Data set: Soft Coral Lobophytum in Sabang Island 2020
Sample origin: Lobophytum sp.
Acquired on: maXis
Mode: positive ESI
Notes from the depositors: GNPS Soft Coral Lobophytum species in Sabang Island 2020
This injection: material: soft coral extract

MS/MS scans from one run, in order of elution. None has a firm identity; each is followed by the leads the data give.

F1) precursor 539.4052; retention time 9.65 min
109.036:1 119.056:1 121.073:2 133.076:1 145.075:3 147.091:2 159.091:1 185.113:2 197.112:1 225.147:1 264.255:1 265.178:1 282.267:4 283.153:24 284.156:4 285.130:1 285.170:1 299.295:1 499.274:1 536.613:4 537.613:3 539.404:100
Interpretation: By mass alone: 159.091 C10H11N2+, 133.076 C8H9N2+.

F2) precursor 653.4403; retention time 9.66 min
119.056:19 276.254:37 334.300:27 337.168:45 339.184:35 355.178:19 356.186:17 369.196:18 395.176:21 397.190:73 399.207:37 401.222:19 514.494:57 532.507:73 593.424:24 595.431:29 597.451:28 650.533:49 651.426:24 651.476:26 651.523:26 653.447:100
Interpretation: Unknown.

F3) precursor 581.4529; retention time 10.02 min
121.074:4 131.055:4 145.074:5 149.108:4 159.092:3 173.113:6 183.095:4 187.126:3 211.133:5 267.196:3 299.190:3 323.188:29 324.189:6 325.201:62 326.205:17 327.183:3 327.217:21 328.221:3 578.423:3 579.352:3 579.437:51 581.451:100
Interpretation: Candidate ion formulas, none certain: C33H61N2O6+ (43% of fragment height). By mass alone: 149.108 C9H13N2+.

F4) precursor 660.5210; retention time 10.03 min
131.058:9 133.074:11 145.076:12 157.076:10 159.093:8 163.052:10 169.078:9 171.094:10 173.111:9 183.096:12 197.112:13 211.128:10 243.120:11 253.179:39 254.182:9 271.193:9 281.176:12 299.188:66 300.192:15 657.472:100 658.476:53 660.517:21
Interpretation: By mass alone: 157.076 C10H9N2+, 145.076 C9H9N2+.

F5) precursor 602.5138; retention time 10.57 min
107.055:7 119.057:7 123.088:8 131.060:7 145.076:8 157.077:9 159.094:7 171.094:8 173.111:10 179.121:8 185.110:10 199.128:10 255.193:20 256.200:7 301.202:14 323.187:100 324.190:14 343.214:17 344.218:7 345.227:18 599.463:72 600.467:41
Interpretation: By mass alone: 145.076 C9H9N2+.

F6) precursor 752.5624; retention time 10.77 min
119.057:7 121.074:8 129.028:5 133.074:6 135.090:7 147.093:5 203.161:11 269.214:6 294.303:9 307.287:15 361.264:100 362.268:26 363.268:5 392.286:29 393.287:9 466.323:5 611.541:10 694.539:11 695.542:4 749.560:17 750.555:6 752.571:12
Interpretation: Ion formula probably C43H79NO7P+. This scan alone may not settle the call.

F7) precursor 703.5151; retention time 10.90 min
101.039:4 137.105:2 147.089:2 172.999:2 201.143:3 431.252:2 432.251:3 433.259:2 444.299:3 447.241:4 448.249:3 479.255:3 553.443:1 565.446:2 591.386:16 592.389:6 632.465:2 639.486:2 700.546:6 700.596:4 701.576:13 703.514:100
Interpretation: By mass alone: 101.039 C8H5+.

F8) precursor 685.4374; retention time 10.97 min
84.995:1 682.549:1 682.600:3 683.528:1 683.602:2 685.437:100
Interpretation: Composition C42H63NaO4P+; not identified further. This ion alone may not settle the call.
